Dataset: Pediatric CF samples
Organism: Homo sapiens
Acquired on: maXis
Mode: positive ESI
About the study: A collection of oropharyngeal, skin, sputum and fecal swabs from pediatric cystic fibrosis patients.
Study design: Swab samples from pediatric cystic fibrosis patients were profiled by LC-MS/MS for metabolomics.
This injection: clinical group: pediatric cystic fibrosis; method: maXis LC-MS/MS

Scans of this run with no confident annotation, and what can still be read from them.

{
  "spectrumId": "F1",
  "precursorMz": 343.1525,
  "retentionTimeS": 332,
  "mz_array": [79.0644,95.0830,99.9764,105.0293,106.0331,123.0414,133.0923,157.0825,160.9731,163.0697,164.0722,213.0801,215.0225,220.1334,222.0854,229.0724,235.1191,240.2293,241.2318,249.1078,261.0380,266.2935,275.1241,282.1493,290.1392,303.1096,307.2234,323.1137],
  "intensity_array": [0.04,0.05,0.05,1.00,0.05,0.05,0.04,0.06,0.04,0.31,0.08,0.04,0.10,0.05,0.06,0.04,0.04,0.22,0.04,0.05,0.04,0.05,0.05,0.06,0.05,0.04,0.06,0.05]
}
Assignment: Tentative composition C20H23O5+. Some main peaks are unassigned, so the spectrum may be mixed.

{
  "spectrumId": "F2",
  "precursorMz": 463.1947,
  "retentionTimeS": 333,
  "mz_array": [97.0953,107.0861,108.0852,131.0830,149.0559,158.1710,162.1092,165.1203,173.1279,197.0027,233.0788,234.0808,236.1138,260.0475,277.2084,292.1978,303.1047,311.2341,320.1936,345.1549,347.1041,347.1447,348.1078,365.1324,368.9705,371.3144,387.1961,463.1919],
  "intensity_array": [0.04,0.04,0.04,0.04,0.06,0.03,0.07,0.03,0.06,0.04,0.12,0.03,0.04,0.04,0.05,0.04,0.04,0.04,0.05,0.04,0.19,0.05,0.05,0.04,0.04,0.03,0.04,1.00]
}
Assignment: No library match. Formula: undetermined. Small ions: 107.0861 C8H11+.

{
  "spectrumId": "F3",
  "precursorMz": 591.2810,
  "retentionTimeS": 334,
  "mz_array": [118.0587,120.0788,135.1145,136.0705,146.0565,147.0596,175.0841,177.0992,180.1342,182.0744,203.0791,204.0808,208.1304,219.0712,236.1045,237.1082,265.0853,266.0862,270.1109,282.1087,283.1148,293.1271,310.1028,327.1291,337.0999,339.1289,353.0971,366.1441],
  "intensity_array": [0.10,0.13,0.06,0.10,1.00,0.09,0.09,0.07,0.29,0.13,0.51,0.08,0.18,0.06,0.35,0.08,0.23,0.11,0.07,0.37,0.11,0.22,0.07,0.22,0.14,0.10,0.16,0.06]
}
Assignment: Tentative composition C32H39N4O7+. (p = 0.54).
Peak formulas, by exact mass: m/z 136.0705 C3H10N3O3+ | m/z 180.1342 C6H18N3O3+ | m/z 219.0712 C6H11N4O5+ | m/z 265.0853 C17H13O3+ | m/z 270.1109 C16H16NO3+ | m/z 293.1271 C18H17N2O2+ | m/z 310.1028 C13H16N3O6+ | m/z 327.1291 C13H19N4O6+ | m/z 339.1289 C14H19N4O6+ | m/z 366.1441 C20H20N3O4+

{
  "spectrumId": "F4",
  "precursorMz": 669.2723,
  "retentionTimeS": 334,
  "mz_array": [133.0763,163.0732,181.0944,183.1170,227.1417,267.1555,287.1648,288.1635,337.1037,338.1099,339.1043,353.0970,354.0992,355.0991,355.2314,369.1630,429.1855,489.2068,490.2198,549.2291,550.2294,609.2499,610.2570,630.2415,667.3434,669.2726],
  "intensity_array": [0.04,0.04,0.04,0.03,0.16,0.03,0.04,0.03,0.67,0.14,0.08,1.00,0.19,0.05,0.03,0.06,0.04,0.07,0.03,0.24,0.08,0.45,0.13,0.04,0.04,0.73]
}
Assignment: Tentative composition C30H46NaO15+. (p = 0.69).
Peak formulas, by exact mass: m/z 163.0732 C8H12NaO2+ | m/z 227.1417 C16H19O+ | m/z 339.1043 C14H20NaO8+ | m/z 489.2068 C24H34NaO9+ | m/z 609.2499 C28H42NaO13+ (loss of C2H4O2) | m/z 669.2726 C30H46NaO15+ precursor

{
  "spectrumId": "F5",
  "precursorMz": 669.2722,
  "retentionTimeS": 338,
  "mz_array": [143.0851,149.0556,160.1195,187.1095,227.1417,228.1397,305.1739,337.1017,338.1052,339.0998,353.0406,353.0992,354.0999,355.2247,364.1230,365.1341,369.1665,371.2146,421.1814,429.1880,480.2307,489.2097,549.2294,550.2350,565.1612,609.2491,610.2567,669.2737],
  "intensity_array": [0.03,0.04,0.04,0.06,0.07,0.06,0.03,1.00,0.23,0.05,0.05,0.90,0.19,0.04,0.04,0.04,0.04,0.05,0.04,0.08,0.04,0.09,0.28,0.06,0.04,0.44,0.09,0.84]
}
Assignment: Tentative composition C30H46NaO15+. (p = 0.69).
Peak formulas, by exact mass: m/z 187.1095 C11H16NaO+ | m/z 227.1417 C16H19O+ | m/z 429.1880 C22H30NaO7+ | m/z 489.2097 C24H34NaO9+ | m/z 609.2491 C28H42NaO13+ (loss of C2H4O2) | m/z 669.2737 C30H46NaO15+ precursor

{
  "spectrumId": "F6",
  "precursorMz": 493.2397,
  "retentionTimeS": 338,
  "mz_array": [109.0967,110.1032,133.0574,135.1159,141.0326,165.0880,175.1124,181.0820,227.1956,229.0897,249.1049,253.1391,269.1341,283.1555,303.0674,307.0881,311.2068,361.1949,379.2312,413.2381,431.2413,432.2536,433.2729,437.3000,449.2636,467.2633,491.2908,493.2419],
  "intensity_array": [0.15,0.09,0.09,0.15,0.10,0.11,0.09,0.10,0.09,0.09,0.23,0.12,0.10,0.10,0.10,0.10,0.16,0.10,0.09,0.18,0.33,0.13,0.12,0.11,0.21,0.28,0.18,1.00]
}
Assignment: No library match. Formula: undetermined. Small ions: 135.1159 C10H15+.

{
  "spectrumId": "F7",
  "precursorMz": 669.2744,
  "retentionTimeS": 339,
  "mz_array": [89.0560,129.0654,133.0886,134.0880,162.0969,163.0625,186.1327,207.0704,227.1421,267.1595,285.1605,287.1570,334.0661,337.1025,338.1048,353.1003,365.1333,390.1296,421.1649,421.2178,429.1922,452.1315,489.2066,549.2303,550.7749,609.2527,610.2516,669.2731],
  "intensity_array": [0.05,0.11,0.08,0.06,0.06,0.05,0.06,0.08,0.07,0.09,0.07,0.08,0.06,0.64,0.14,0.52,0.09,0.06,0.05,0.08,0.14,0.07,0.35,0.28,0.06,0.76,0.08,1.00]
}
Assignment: Tentative composition C30H46NaO15+. A better scan would help confirm this. (p = 0.71).
Peak formulas, by exact mass: m/z 227.1421 C16H19O+ | m/z 267.1595 C15H23O4+ | m/z 421.1649 C16H30NaO11+ | m/z 421.2178 C21H34NaO7+ | m/z 489.2066 C24H34NaO9+ | m/z 669.2731 C30H46NaO15+ precursor

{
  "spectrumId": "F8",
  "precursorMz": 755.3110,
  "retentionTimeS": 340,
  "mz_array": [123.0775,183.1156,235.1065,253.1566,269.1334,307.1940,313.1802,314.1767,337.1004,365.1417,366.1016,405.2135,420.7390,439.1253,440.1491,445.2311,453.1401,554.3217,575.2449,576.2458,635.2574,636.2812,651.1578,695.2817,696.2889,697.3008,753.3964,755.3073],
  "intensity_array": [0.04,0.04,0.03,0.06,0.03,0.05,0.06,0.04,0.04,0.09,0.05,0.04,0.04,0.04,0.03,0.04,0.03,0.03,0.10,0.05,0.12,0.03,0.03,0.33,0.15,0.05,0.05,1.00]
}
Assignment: Tentative composition C34H52NaO17+. A better scan would help confirm this.
